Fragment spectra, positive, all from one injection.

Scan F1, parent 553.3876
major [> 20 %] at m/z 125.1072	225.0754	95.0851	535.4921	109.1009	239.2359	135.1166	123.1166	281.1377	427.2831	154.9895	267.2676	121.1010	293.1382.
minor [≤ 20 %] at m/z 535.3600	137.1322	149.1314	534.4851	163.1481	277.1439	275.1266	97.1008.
Ion C35H53O5+, likely [M+H]+ of C35H52O5; structure open. (p = 0.75). tR 878 s.
Peak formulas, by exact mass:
  427.2831 C27H39O4+
  293.1382 C16H21O5+
  281.1377 C15H21O5+
  277.1439 C16H21O4+
  275.1266 C16H19O4+
  267.2676 C18H35O+
  239.2359 C16H31O+
  225.0754 C11H13O5+
  163.1481 C12H19+
  149.1314 C11H17+
  137.1322 C10H17+
  135.1166 C10H15+
  123.1166 C9H15+
  121.1010 C9H13+
  109.1009 C8H13+
  97.1008 C7H13+
  95.0851 C7H11+

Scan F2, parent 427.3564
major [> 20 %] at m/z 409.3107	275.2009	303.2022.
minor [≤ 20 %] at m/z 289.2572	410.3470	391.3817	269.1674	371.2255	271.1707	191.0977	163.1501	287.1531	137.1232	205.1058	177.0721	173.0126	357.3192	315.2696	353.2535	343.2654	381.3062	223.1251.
Tentative composition C29H47O2+. Much of the strong signal is not assigned to this ion. tR 880 s.

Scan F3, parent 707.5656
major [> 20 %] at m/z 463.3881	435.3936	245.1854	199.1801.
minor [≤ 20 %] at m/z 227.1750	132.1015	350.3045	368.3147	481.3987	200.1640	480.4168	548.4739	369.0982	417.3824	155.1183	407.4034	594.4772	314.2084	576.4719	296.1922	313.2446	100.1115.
Low-mass fragments fit 132.1015 C6H14NO2+. Formula candidates: C38H80N2O7P+ (score 0.12, explains 96%). tR 887 s.

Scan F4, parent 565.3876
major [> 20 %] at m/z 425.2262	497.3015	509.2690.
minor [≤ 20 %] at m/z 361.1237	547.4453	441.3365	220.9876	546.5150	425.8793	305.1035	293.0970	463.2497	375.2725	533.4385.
Tentative composition C36H53O5+. A better scan would help confirm this. Much of the strong signal is not assigned to this ion. tR 891 s.

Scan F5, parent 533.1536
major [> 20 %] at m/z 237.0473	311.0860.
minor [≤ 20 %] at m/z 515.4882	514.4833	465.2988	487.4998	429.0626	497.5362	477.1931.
Formula candidates: C28H25N2O9+ (score 0.15, explains 59%). tR 890 s.

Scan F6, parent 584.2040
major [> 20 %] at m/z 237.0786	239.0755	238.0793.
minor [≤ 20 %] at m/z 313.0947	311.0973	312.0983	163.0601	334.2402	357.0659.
Formula candidates: C29H34N3O8S+ (score 0.14, explains 100%). tR 886 s.

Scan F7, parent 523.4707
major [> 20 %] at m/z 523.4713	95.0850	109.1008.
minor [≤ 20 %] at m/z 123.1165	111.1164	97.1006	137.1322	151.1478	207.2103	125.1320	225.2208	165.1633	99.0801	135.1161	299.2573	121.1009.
Tentative composition C33H63O4+. tR 886 s.
Peak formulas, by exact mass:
  523.4713 C33H63O4+ precursor
  225.2208 C15H29O+
  207.2103 C15H27+
  151.1478 C11H19+
  137.1322 C10H17+
  125.1320 C9H17+
  123.1165 C9H15+
  111.1164 C8H15+
  109.1008 C8H13+
  97.1006 C7H13+
  95.0850 C7H11+

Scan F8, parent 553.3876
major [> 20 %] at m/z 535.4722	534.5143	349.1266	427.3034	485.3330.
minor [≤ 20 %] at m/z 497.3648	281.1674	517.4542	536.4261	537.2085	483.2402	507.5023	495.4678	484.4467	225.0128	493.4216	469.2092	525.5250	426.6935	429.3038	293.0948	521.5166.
Tentative composition C35H53O5+. A better scan would help confirm this. Much of the strong signal is not assigned to this ion. tR 878 s.

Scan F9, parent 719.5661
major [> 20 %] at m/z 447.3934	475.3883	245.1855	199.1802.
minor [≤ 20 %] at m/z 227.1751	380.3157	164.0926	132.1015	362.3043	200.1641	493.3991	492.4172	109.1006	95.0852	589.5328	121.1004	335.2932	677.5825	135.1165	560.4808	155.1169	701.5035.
Low-mass fragments fit 164.0926 C7H10N5+, 132.1015 C6H14NO2+. Formula candidates: C39H80N2O7P+ (score 0.33, explains 93%). tR 882 s.

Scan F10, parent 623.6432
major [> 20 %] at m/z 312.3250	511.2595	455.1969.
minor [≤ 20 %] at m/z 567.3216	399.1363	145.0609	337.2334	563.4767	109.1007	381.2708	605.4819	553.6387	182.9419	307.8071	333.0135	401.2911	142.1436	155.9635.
Tentative composition C40H83N2O2+. A better scan would help confirm this. Much of the strong signal is not assigned to this ion. tR 882 s.

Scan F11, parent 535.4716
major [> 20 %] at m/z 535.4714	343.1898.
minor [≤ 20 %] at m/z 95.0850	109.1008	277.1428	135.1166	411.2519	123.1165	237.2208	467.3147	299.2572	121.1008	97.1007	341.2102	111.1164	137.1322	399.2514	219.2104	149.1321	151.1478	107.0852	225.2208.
Low-mass fragments fit 151.1478 C11H19+, 149.1321 C11H17+, 137.1322 C10H17+, 135.1166 C10H15+, 123.1165 C9H15+, 121.1008 C9H13+, 111.1164 C8H15+, 109.1008 C8H13+, 107.0852 C8H11+, 97.1007 C7H13+, 95.0850 C7H11+. tR 880 s.

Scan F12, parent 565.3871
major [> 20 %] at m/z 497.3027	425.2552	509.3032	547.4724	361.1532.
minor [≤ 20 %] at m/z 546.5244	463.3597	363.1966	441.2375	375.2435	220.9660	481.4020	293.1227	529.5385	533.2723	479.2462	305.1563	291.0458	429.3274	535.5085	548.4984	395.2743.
Tentative composition C36H53O5+. A better scan would help confirm this. Much of the strong signal is not assigned to this ion. tR 882 s.

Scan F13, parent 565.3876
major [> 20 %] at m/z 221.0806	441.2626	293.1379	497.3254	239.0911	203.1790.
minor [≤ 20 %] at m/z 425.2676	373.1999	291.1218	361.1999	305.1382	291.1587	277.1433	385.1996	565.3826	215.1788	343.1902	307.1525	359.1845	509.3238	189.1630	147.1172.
Ion C36H53O5+, likely [M+H]+ of C36H52O5; structure open. (p = 0.81). tR 891 s.
Peak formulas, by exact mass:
  565.3826 C36H53O5+ precursor
  509.3238 C32H45O5+
  497.3254 C31H45O5+
  441.2626 C27H37O5+
  425.2676 C27H37O4+
  385.1996 C23H29O5+
  373.1999 C22H29O5+
  361.1999 C21H29O5+
  359.1845 C21H27O5+
  343.1902 C21H27O4+
  307.1525 C17H23O5+
  305.1382 C17H21O5+
  293.1379 C16H21O5+
  291.1587 C17H23O4+
  291.1218 C16H19O5+
  277.1433 C16H21O4+
  239.0911 C12H15O5+
  221.0806 C12H13O4+
  215.1788 C16H23+
  203.1790 C15H23+
Chance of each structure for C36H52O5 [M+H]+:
  CCC(C)C(=O)C12C(=O)C3=C(OC(C)(C)C4OC34)C(CC=C(C)C)(CC(CC=C(C)C)C1(C)CCC=C(C)C)C2=O (in silico), p=14%
  other, p=86%

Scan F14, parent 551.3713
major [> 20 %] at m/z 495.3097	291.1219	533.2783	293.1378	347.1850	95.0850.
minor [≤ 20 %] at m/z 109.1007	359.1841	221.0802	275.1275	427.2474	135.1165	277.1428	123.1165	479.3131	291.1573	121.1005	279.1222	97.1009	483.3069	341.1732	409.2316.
Losses from the precursor: C4H8 to 495.3097. Low-mass fragments fit 135.1165 C10H15+, 123.1165 C9H15+, 121.1005 C9H13+, 109.1007 C8H13+, 97.1009 C7H13+, 95.0850 C7H11+. tR 884 s.

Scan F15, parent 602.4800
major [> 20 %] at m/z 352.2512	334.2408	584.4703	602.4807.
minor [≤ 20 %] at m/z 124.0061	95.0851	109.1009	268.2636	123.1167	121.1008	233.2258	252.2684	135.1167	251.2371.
Tentative composition C34H68NO5S+. A better scan would help confirm this. (p = 0.86). tR 881 s.
Peak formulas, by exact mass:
  602.4807 C34H68NO5S+ precursor
  584.4703 C34H66NO4S+
  352.2512 C17H38NO4S+
  334.2408 C17H36NO3S+
  124.0061 C2H6NO3S+
Chance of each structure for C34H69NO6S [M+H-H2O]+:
  Sulfobacin A, CC(C)CCCCCCCCCCCC(O)CC(=O)NC(CS(=O)(=O)O)C(O)CCCCCCCCCCCC(C)C, p=14%
  other, p=86%

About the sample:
Source given for the study: soil microbial community
Instrument: LTQ Orbitrap Velos Pro
Method: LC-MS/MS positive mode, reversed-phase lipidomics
Time: 30 min after wet-up
Treatment: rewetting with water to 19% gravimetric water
Material: arid grassland soil
Title: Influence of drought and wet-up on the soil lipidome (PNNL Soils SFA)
Keywords: soil lipidomics, drought, wet-up
